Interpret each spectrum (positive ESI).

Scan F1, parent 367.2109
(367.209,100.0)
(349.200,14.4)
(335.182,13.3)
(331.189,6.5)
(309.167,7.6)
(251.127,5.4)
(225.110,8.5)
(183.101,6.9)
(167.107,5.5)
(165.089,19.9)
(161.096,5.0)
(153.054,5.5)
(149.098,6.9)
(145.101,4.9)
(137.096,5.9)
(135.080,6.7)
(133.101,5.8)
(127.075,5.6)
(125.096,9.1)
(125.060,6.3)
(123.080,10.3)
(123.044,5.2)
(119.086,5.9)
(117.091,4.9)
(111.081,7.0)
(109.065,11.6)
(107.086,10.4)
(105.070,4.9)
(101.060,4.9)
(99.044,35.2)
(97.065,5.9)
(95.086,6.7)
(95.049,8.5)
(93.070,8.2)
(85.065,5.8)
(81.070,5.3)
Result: Mass differences fit 2 H2O to 331.189. By mass alone: 153.054 C8H9O3+, 145.101 C11H13+, 137.096 C9H13O+, 127.075 C7H11O2+, 125.060 C7H9O2+, 119.086 C9H11+, 117.091 C6H13O2+, 111.081 C7H11O+, 109.065 C7H9O+, 107.086 C8H11+, 105.070 C8H9+, 101.060 C5H9O2+, 99.044 C5H7O2+, 97.065 C6H9O+, 95.086 C7H11+, 95.049 C6H7O+, 93.070 C7H9+, 85.065 C5H9O+, 81.070 C6H9+. RT = 194 s

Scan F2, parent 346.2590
(313.164,91.4)
(312.224,26.5)
(311.221,100.0) (C18H31O4+ (loss of H2O + NH3))
(295.154,38.0)
(293.210,72.7) (C18H29O3+ (loss of 2 H2O + NH3))
(275.200,47.7) (C18H27O2+ (loss of H9NO3))
(211.169,95.4) (C13H23O2+)
(193.158,61.2)
(189.130,28.8)
(189.114,51.2) (C12H15NO+•)
(175.148,28.5) (C13H19+)
(174.105,24.0)
(165.127,21.6) (C11H17O+)
(157.086,30.6) (C8H13O3+)
(155.106,48.0) (C9H15O2+)
(151.114,22.8)
(149.096,24.7)
(135.080,21.1)
(127.112,47.7) (C8H15O+)
(125.096,73.0)
(125.060,45.4) (C7H9O2+)
(123.080,36.3)
(111.081,26.3) (C7H11O+)
(109.101,27.9) (C8H13+)
(109.065,22.3) (C7H9O+)
(107.086,52.9) (C8H11+)
(105.070,24.6) (C8H9+)
(99.044,39.1) (C5H7O2+)
(97.102,27.1) (C7H13+)
(97.065,34.7) (C6H9O+)
(95.086,28.0) (C7H11+)
(95.049,23.1) (C6H7O+)
(93.070,27.8) (C7H9+)
(85.065,20.7) (C5H9O+)
(83.050,30.6) (C5H7O+)
(81.070,27.9) (C6H9+)
Result: Best ion formula, uncertain: C18H36NO5+. RT = 201 s

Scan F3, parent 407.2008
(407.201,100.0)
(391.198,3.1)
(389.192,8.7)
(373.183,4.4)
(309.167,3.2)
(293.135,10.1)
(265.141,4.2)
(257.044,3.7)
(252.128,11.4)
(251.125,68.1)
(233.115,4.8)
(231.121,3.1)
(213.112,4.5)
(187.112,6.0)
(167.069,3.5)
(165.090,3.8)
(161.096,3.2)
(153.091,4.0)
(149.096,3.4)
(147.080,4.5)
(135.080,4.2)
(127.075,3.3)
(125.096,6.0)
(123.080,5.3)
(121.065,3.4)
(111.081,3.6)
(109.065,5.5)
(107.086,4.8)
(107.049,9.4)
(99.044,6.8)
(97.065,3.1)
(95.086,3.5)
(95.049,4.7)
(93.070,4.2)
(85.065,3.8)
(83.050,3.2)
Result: By mass alone: 111.081 C7H11O+, 109.065 C7H9O+, 107.086 C8H11+, 107.049 C7H7O+, 99.044 C5H7O2+, 95.086 C7H11+, 95.049 C6H7O+, 93.070 C7H9+, 85.065 C5H9O+. RT = 198 s

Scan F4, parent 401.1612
(384.151,21.6)
(383.148,59.6) (C22H23O6+ (loss of H2O))
(367.211,23.5)
(349.201,82.1)
(331.190,33.5)
(331.114,29.5)
(330.109,100.0) (C18H18O6+•)
(315.086,58.0) (C17H15O6+ (loss of C5H10O))
(267.163,23.4)
(221.117,22.4) (C13H17O3+)
(217.086,30.6) (C13H13O3+)
(183.101,42.8) (C10H15O3+)
(167.106,21.4) (C10H15O2+)
(167.070,74.1) (C9H11O3+)
(165.091,51.4) (C10H13O2+)
(153.093,18.8)
(149.096,23.2)
(139.075,20.9) (C8H11O2+)
(135.080,22.8)
(127.075,21.3) (C7H11O2+)
(125.098,37.7)
(125.061,20.0)
(123.080,44.9)
(123.044,33.5) (C7H7O2+)
(121.101,20.9)
(111.081,32.9) (C7H11O+)
(109.065,37.3) (C7H9O+)
(107.086,33.8) (C8H11+)
(107.049,20.2) (C7H7O+)
(99.044,69.3) (C5H7O2+)
(97.065,27.2) (C6H9O+)
(95.086,39.0) (C7H11+)
(95.050,24.9) (C6H7O+)
(93.070,25.2) (C7H9+)
(85.065,19.5) (C5H9O+)
(81.070,21.2) (C6H9+)
Result: Best ion formula, uncertain: C22H25O7+. RT = 202 s

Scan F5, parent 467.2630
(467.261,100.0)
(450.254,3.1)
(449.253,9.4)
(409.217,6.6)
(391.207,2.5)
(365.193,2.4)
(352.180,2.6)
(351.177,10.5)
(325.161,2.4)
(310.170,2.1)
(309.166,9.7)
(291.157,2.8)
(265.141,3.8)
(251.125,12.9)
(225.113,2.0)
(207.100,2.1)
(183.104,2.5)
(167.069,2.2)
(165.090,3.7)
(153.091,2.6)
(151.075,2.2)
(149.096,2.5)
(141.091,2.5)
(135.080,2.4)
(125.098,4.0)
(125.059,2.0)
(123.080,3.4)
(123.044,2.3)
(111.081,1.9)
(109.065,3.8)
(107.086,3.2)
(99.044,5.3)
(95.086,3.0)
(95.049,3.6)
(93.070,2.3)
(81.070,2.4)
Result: Mass differences fit H2O to 449.253. By mass alone: 141.091 C8H13O2+, 125.059 C7H9O2+, 123.044 C7H7O2+, 111.081 C7H11O+, 109.065 C7H9O+, 107.086 C8H11+, 99.044 C5H7O2+, 95.086 C7H11+, 95.049 C6H7O+, 93.070 C7H9+, 81.070 C6H9+. RT = 195 s

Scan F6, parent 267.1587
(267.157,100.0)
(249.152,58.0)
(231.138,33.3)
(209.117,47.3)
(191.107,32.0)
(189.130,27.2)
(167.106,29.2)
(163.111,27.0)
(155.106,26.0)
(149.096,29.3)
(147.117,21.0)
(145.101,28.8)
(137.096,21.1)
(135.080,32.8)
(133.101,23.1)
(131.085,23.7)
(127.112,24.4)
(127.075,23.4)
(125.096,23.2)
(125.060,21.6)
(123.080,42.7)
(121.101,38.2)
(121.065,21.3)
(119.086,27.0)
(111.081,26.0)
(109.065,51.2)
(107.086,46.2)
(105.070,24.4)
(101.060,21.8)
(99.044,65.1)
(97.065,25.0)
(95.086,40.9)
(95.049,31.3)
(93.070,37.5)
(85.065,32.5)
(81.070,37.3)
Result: Mass differences fit 2 H2O to 231.138. By mass alone: 163.111 C11H15O+, 155.106 C9H15O2+, 147.117 C11H15+, 145.101 C11H13+, 137.096 C9H13O+, 131.085 C10H11+, 127.112 C8H15O+, 127.075 C7H11O2+, 125.060 C7H9O2+, 121.065 C8H9O+, 119.086 C9H11+, 111.081 C7H11O+, 109.065 C7H9O+, 107.086 C8H11+, 105.070 C8H9+, 101.060 C5H9O2+, 99.044 C5H7O2+, 97.065 C6H9O+, 95.086 C7H11+, 95.049 C6H7O+, 93.070 C7H9+, 85.065 C5H9O+, 81.070 C6H9+. RT = 200 s

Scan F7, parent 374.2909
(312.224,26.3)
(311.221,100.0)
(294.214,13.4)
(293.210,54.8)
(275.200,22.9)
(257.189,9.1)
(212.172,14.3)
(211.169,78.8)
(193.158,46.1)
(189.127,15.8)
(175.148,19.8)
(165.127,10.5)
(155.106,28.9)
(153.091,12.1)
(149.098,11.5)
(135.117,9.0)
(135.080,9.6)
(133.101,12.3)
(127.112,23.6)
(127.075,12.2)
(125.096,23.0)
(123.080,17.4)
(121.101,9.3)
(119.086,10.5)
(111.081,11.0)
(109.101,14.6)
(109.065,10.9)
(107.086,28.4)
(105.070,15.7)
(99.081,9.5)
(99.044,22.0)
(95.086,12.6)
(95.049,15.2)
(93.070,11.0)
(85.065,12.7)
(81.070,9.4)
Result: By mass alone: 155.106 C9H15O2+, 135.117 C10H15+, 127.112 C8H15O+, 127.075 C7H11O2+, 119.086 C9H11+, 111.081 C7H11O+, 109.101 C8H13+, 109.065 C7H9O+, 107.086 C8H11+, 105.070 C8H9+, 99.081 C6H11O+, 99.044 C5H7O2+, 95.086 C7H11+, 95.049 C6H7O+, 93.070 C7H9+, 85.065 C5H9O+, 81.070 C6H9+. Tentative formulas, best first: C20H40NO5+, score 0.37. RT = 198 s

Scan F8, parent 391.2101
(391.209,100.0) (precursor)
(373.198,8.4)
(333.167,9.0)
(201.127,3.5) (C14H17O+)
(167.069,3.6)
(167.034,6.1) (C8H7O4+)
(165.091,3.7) (C10H13O2+)
(163.112,3.4) (C11H15O+)
(153.091,4.1)
(150.027,5.6)
(149.096,5.6)
(149.023,57.7) (C8H5O3+)
(145.101,4.1) (C11H13+)
(137.096,3.2) (C9H13O+)
(137.060,13.9) (C8H9O2+)
(135.080,4.5)
(133.101,4.0)
(127.075,4.0) (C7H11O2+)
(125.096,7.3)
(123.080,6.9)
(121.101,4.4)
(121.065,2.9) (C8H9O+)
(119.086,4.7) (C9H11+)
(111.081,3.2) (C7H11O+)
(109.101,3.0) (C8H13+)
(109.065,7.7) (C7H9O+)
(107.086,7.1) (C8H11+)
(105.070,3.3) (C8H9+)
(99.044,8.6) (C5H7O2+)
(97.065,3.4) (C6H9O+)
(95.086,4.3) (C7H11+)
(95.049,4.6) (C6H7O+)
(93.070,4.0) (C7H9+)
(85.065,3.8) (C5H9O+)
(83.050,3.4) (C5H7O+)
(81.070,3.2) (C6H9+)
Result: Best ion formula, uncertain: C22H31O6+. RT = 194 s.
Ranked candidates for C22H30O6 [M+H]+: 14% Phomalactone deriv. II, CCCCCCC(C)C=C(C)C=CC(=O)OC1C=CC(=O)OC1C=CC(=O)O | 86% none of these

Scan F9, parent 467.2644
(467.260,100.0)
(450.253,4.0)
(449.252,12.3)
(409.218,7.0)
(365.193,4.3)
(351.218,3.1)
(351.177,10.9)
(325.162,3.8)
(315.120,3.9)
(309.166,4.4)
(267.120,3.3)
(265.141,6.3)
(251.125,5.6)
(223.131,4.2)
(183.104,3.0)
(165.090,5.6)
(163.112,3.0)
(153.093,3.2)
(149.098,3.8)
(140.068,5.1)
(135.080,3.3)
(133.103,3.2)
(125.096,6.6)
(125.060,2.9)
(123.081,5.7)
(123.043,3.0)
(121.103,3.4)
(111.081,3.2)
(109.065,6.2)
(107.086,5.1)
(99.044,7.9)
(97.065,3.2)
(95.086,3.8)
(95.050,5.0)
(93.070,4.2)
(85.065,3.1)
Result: By mass alone: 163.112 C11H15O+, 125.060 C7H9O2+, 111.081 C7H11O+, 109.065 C7H9O+, 107.086 C8H11+, 99.044 C5H7O2+, 97.065 C6H9O+, 95.086 C7H11+, 95.050 C6H7O+, 93.070 C7H9+, 85.065 C5H9O+. RT = 201 s

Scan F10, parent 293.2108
(275.205,37.3)
(249.109,100.0)
(237.090,28.3)
(209.117,41.7) (C12H17O3+ (loss of C6H12))
(205.120,33.1)
(193.158,39.6) (C13H21O+)
(189.127,39.6) (C13H17O+)
(175.148,29.2) (C13H19+)
(165.127,25.2) (C11H17O+)
(159.117,24.0) (C12H15+)
(155.106,46.9) (C9H15O2+)
(151.112,25.3) (C10H15O+)
(149.096,37.9)
(147.117,29.9) (C11H15+)
(145.101,24.9) (C11H13+)
(137.096,25.3) (C9H13O+)
(135.117,28.1) (C10H15+)
(135.080,27.9)
(133.101,38.0)
(127.112,71.8) (C8H15O+)
(127.075,34.9) (C7H11O2+)
(125.096,59.4)
(125.060,30.3) (C7H9O2+)
(123.080,57.3)
(121.101,33.3)
(119.086,36.0) (C9H11+)
(109.101,28.1) (C8H13+)
(109.065,33.8) (C7H9O+)
(107.086,81.1) (C8H11+)
(105.070,38.4) (C8H9+)
(99.081,52.8) (C6H11O+)
(99.044,50.5) (C5H7O2+)
(95.086,43.1) (C7H11+)
(93.070,37.8) (C7H9+)
(85.065,26.9) (C5H9O+)
(81.070,29.0) (C6H9+)
Result: The ion is C18H29O3+. RT = 198 s

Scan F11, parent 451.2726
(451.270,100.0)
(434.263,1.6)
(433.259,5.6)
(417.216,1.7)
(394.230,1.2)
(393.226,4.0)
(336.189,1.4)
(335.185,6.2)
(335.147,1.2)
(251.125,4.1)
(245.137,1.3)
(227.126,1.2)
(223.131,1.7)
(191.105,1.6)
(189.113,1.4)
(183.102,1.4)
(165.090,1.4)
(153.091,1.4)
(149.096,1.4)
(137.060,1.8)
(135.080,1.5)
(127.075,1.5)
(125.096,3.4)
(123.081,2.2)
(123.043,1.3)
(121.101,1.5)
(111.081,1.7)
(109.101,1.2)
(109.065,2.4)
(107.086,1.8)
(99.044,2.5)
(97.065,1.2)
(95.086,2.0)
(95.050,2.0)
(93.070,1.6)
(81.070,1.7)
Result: By mass alone: 127.075 C7H11O2+, 111.081 C7H11O+, 109.101 C8H13+, 109.065 C7H9O+, 107.086 C8H11+, 99.044 C5H7O2+, 97.065 C6H9O+, 95.086 C7H11+, 95.050 C6H7O+, 93.070 C7H9+, 81.070 C6H9+. RT = 201 s

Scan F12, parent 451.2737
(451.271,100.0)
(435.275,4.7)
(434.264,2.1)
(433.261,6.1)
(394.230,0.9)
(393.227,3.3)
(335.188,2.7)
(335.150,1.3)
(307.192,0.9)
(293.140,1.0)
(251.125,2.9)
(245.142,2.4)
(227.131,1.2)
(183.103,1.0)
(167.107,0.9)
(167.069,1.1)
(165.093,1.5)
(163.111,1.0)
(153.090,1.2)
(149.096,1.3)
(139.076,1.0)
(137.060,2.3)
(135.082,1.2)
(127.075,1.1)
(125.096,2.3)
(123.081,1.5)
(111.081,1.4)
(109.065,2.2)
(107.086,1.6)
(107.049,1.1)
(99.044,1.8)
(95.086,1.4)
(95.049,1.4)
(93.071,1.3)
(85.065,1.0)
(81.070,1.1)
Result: By mass alone: 163.111 C11H15O+, 127.075 C7H11O2+, 111.081 C7H11O+, 109.065 C7H9O+, 107.086 C8H11+, 107.049 C7H7O+, 99.044 C5H7O2+, 95.086 C7H11+, 95.049 C6H7O+, 85.065 C5H9O+, 81.070 C6H9+. RT = 195 s

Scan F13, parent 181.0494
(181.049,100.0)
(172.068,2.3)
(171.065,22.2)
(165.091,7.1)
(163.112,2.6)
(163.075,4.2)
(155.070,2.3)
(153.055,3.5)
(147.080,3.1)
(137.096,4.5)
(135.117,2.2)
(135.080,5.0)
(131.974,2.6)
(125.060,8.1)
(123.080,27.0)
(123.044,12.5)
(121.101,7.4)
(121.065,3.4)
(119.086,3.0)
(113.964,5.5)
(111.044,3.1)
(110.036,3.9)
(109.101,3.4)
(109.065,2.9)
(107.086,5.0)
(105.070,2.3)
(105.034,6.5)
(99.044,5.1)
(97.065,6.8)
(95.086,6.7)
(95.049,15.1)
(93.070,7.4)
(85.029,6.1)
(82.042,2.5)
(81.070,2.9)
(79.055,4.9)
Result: The ion is C9H9O4+. RT = 194 s

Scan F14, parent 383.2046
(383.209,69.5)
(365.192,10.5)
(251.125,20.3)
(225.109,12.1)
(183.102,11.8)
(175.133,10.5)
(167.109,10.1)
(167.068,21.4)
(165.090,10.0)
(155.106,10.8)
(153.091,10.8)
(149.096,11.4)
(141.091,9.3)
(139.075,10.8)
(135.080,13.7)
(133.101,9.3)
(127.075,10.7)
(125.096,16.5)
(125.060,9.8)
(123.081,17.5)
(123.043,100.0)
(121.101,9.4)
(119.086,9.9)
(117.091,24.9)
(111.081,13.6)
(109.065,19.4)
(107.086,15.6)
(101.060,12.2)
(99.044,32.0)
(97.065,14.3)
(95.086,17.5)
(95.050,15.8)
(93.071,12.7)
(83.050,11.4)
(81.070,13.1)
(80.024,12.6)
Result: By mass alone: 155.106 C9H15O2+, 141.091 C8H13O2+, 127.075 C7H11O2+, 125.060 C7H9O2+, 119.086 C9H11+, 117.091 C6H13O2+, 111.081 C7H11O+, 109.065 C7H9O+, 107.086 C8H11+, 101.060 C5H9O2+, 99.044 C5H7O2+, 97.065 C6H9O+, 95.086 C7H11+, 95.050 C6H7O+, 83.050 C5H7O+, 81.070 C6H9+, 80.024 C3H2N3+. Tentative formulas, best first: C18H32NaO7+, score 0.25; C14H32N4O6P+, score 0.09. RT = 197 s

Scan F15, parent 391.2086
(391.209,100.0) (precursor)
(373.198,8.3) (C20H30NaO5+ (loss of H2O))
(334.170,2.8)
(333.167,11.1) (C17H26NaO5+ (loss of C3H6O))
(251.125,7.6) (C12H20NaO4+)
(205.122,2.9) (C13H17O2+)
(167.070,2.8) (C9H11O3+)
(167.034,5.4) (C8H7O4+)
(165.091,3.6) (C10H13O2+)
(163.111,3.8) (C11H15O+)
(153.091,4.0)
(150.027,6.3)
(149.096,4.6)
(149.023,60.8) (C8H5O3+)
(147.080,2.9) (C10H11O+)
(137.096,3.0) (C9H13O+)
(135.080,3.6)
(133.101,3.7)
(127.075,3.6) (C7H11O2+)
(125.096,8.8)
(123.081,4.9)
(121.101,3.3)
(119.086,4.4) (C9H11+)
(111.081,3.4) (C7H11O+)
(109.101,3.1) (C8H13+)
(109.065,5.8) (C7H9O+)
(107.086,6.2) (C8H11+)
(105.070,3.0) (C8H9+)
(99.044,8.0) (C5H7O2+)
(97.065,2.8) (C6H9O+)
(95.086,3.7) (C7H11+)
(95.050,4.0) (C6H7O+)
(93.070,4.6) (C7H9+)
(85.065,3.5) (C5H9O+)
(83.050,3.4) (C5H7O+)
(81.070,3.1) (C6H9+)
Result: Best ion formula, uncertain: C20H32NaO6+. A better scan would help confirm this. RT = 199 s

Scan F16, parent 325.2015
(325.204,44.0) (precursor)
(291.200,23.6)
(289.184,21.6)
(187.111,23.9)
(183.101,22.2) (C10H15O3+)
(173.096,21.4) (C12H13O+)
(165.091,22.6) (C10H13O2+)
(163.112,22.8) (C11H15O+)
(163.075,23.2) (C10H11O2+)
(155.106,22.6) (C9H15O2+)
(153.091,25.3)
(149.096,22.1)
(147.080,22.7) (C10H11O+)
(137.096,25.5) (C9H13O+)
(137.060,33.4) (C8H9O2+)
(135.080,27.0)
(133.101,23.9)
(133.065,29.2) (C9H9O+)
(131.049,56.4) (C9H7O+)
(127.112,23.9) (C8H15O+)
(125.096,38.5)
(123.080,44.6)
(121.065,28.2) (C8H9O+)
(119.086,25.2) (C9H11+)
(111.081,22.1) (C7H11O+)
(109.065,41.1) (C7H9O+)
(107.086,35.5) (C8H11+)
(107.049,100.0) (C7H7O+)
(99.081,23.0) (C6H11O+)
(99.044,58.8) (C5H7O2+)
(97.065,26.0) (C6H9O+)
(95.086,30.7) (C7H11+)
(95.049,29.2) (C6H7O+)
(93.070,31.1) (C7H9+)
(83.050,24.7) (C5H7O+)
(81.070,24.9) (C6H9+)
Result: Likely formula C18H28O5 ([M+H]+, ion C18H29O5+). A better scan would help confirm this. RT = 197 s

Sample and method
Source given for the study: drinking fountain
Instrument: Q Exactive
Preparation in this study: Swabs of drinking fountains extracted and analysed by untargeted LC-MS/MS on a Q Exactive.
Material: drinking fountain swab
Setting: public drinking fountain
Dataset: Wide MS Course Human Habitat Group 5
Repository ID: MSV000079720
